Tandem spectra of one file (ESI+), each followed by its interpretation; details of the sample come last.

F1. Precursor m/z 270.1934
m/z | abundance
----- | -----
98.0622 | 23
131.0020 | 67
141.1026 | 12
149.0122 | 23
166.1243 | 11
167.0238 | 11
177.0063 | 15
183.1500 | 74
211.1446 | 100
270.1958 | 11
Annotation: [M+H]+ of C12H23N5O2; a weak lead is cyclo(L-Leu-Arg), CC(C)CC1NC(=O)C(CCCNC(=N)N)NC1=O or something close to it. Class: Carboxylic acids and derivatives. Estimated probability 0.50. Retention time: 112 s.
Annotated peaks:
98.0622: C5H8NO+ loss of C7H16N4O
141.1026: C7H13N2O+ loss of C5H11N3O
166.1243: C10H16NO+ loss of C2H8N4O
183.1500: C10H19N2O+ loss of C2H5N3O
211.1446: C11H19N2O2+ loss of CH5N3
270.1958: C12H24N5O2+ (precursor)
Possible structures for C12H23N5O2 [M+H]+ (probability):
cyclo(L-Leu-Arg), CC(C)CC1NC(=O)C(CCCNC(=N)N)NC1=O: 0.43
CCC(C)C1NC(=O)C(CCCNC(=N)N)NC1=O (in silico): 0.06
something else: 0.51

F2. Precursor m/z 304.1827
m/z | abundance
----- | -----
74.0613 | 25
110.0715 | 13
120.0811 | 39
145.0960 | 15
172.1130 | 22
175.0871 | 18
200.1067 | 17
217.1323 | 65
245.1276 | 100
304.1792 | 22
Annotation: Fragments with one fitting formula: 74.0613 C3H8NO+. No formula scored well. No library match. Retention time: 118 s.

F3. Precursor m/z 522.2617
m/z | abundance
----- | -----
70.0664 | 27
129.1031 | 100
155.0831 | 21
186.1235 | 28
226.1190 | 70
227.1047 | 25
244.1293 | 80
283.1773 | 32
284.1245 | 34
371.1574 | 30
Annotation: Fragments with one fitting formula: 70.0664 C4H8N+. Possible markers: 70.0664 (proline immonium). No formula scored well. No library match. Retention time: 127 s.

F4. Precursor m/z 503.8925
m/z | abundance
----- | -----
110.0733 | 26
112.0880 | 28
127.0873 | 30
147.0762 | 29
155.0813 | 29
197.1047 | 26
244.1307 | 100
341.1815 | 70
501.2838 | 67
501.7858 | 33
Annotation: Fragments with one fitting formula: 147.0762 C5H11N2O3+. No formula scored well. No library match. Retention time: 131 s.

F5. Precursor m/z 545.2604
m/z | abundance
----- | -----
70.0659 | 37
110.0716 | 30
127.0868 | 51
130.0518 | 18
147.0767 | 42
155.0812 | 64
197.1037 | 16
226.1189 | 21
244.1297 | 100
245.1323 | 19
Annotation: Fragments with one fitting formula: 70.0659 C4H8N+. Possible markers: 70.0659 (proline immonium). No formula scored well. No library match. Retention time: 136 s.

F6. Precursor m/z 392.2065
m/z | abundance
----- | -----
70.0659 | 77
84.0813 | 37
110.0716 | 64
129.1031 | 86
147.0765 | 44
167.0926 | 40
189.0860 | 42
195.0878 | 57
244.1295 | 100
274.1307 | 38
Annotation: Fragments with one fitting formula: 84.0813 C5H10N+, 70.0659 C4H8N+. Possible markers: 84.0813 (lysine or pipecolate immonium), 70.0659 (proline immonium). No formula scored well. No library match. Retention time: 139 s.

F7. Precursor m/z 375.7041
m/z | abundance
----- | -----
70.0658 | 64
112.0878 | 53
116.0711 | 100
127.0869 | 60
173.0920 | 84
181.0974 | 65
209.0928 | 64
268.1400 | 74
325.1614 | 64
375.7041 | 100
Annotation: Fragments with one fitting formula: 116.0711 C5H10NO2+, 70.0658 C4H8N+. Possible markers: 70.0658 (proline immonium). No formula scored well. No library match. Retention time: 140 s.

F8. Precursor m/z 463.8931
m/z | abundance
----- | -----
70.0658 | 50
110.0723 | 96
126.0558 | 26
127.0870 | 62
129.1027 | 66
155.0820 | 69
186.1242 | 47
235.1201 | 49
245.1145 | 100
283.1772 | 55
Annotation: Fragments with one fitting formula: 70.0658 C4H8N+. Possible markers: 70.0658 (proline immonium). No formula scored well. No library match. Retention time: 149 s.

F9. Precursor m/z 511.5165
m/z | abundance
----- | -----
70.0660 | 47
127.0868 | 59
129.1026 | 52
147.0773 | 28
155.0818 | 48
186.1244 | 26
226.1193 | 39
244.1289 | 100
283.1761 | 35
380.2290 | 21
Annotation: Fragments with one fitting formula: 70.0660 C4H8N+. Possible markers: 70.0660 (proline immonium). No formula scored well. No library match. Retention time: 150 s.

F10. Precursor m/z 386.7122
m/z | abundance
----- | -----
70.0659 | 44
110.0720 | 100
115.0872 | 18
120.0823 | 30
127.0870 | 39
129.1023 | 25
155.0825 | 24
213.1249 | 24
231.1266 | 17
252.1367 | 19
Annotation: Fragments with one fitting formula: 115.0872 C5H11N2O+, 70.0659 C4H8N+. Possible markers: 70.0659 (proline immonium). No formula scored well. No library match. Retention time: 155 s.

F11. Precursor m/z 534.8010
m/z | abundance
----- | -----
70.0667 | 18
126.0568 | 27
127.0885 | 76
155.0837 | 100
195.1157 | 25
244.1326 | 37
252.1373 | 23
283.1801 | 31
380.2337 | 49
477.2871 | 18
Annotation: Fragments with one fitting formula: 127.0885 C6H11N2O+, 126.0568 C6H8NO2+, 70.0667 C4H8N+. Possible markers: 70.0667 (proline immonium). No formula scored well. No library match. Retention time: 156 s.

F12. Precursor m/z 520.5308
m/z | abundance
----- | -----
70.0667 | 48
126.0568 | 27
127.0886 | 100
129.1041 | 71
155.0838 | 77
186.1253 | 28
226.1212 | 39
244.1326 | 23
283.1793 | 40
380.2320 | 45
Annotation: Fragments with one fitting formula: 127.0886 C6H11N2O+, 126.0568 C6H8NO2+, 70.0667 C4H8N+. Possible markers: 70.0667 (proline immonium). No formula scored well. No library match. Retention time: 156 s.

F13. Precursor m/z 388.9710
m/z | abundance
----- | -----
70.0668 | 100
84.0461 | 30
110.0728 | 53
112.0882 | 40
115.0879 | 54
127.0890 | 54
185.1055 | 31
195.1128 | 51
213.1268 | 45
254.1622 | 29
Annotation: Fragments with one fitting formula: 115.0879 C5H11N2O+, 84.0461 C4H6NO+, 70.0668 C4H8N+. Possible markers: 84.0461 (glutamate or glutamine fragment), 70.0668 (proline immonium). No formula scored well. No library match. Retention time: 160 s.

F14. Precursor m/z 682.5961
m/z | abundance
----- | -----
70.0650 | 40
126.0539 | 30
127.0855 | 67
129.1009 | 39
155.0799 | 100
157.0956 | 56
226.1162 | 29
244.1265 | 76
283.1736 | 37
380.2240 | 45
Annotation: Fragments with one fitting formula: 70.0650 C4H8N+. Possible markers: 70.0650 (proline immonium). No formula scored well. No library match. Retention time: 164 s.

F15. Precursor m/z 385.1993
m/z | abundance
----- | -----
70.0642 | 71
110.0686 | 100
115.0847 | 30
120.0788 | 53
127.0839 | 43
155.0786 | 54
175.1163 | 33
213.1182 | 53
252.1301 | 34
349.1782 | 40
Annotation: Losses from the precursor: 2 H2O to 349.1782. Fragments with one fitting formula: 70.0642 C4H8N+. Possible markers: 70.0642 (proline immonium). No formula scored well. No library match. Retention time: 166 s.

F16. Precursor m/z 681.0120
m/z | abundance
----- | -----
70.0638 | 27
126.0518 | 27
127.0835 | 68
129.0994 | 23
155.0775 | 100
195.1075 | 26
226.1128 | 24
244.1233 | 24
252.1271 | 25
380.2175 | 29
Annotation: Fragments with one fitting formula: 70.0638 C4H8N+. Possible markers: 70.0638 (proline immonium). No formula scored well. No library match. Retention time: 168 s.

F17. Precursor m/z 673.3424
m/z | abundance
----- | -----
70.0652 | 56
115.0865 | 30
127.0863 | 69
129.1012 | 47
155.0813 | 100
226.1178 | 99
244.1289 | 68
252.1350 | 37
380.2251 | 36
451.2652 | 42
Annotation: Fragments with one fitting formula: 115.0865 C5H11N2O+, 70.0652 C4H8N+. Possible markers: 70.0652 (proline immonium). No formula scored well. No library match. Retention time: 171 s.

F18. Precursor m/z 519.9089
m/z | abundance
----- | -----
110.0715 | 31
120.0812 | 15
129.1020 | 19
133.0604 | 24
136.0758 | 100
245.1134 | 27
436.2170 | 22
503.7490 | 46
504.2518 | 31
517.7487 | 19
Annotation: No formula scored well. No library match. Retention time: 174 s.

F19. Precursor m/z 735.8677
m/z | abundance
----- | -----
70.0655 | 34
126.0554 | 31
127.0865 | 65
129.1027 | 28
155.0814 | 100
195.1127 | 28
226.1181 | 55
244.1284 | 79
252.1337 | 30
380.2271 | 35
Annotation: Fragments with one fitting formula: 70.0655 C4H8N+. Possible markers: 70.0655 (proline immonium). No formula scored well. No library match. Retention time: 174 s.

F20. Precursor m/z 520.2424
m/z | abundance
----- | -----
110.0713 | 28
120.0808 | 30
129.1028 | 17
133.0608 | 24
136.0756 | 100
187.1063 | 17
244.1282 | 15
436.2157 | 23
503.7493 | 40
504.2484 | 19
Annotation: No formula scored well. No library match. Retention time: 176 s.

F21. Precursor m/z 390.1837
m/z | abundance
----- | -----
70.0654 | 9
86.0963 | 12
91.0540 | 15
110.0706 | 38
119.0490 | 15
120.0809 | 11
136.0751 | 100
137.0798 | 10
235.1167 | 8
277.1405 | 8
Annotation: Fragments with one fitting formula: 86.0963 C5H12N+, 70.0654 C4H8N+. No formula scored well. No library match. Retention time: 176 s.

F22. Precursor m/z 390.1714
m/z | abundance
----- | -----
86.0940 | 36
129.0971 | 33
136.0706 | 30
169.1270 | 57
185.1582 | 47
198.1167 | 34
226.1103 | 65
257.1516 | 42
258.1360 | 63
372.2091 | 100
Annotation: Ion formula probably C16H28N3O6S+. This spectrum alone may not be enough to confirm it. Retention time: 178 s.

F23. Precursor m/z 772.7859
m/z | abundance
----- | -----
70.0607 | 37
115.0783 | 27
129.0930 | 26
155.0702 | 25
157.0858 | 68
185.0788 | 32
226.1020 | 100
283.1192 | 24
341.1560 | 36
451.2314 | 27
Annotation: No formula scored well. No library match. Retention time: 179 s.

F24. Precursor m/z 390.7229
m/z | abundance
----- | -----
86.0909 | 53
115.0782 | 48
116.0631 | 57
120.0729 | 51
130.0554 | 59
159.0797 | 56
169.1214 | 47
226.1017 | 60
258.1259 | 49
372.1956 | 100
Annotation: No formula scored well. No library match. Retention time: 179 s.

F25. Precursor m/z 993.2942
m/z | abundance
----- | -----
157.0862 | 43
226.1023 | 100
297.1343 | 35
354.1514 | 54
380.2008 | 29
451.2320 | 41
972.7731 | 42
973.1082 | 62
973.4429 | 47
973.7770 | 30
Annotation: No formula scored well. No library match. Retention time: 180 s.

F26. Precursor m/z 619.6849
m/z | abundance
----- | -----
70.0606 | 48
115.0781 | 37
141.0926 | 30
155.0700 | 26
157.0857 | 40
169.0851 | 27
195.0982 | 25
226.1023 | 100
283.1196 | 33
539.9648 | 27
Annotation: No formula scored well. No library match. Retention time: 181 s.

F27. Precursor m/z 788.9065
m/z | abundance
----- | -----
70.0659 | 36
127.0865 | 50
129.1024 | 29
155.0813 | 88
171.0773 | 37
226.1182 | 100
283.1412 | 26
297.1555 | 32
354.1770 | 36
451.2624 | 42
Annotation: Fragments with one fitting formula: 70.0659 C4H8N+. Possible markers: 70.0659 (proline immonium). No formula scored well. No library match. Retention time: 184 s.

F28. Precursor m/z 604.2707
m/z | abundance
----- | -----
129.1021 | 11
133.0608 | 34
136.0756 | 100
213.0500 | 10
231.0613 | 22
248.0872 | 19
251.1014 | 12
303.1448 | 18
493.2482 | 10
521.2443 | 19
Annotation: No formula scored well. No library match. Retention time: 185 s.

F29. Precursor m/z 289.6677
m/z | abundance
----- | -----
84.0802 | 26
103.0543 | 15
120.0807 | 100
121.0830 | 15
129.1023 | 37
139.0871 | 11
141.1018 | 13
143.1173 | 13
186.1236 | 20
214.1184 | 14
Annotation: Fragments with one fitting formula: 84.0802 C5H10N+. Possible markers: 84.0802 (lysine or pipecolate immonium). No formula scored well. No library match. Retention time: 186 s.

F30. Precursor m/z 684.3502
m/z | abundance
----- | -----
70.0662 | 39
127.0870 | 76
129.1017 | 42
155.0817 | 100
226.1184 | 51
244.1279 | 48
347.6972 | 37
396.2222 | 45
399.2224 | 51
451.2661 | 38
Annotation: Fragments with one fitting formula: 70.0662 C4H8N+. Possible markers: 70.0662 (proline immonium). No formula scored well. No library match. Retention time: 186 s.

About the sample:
Sample origin: Homo sapiens
MS platform: maXis
Material: saliva
Extract: methanol
Time: time point 4
Study: SEED - Saliva Metabolomics
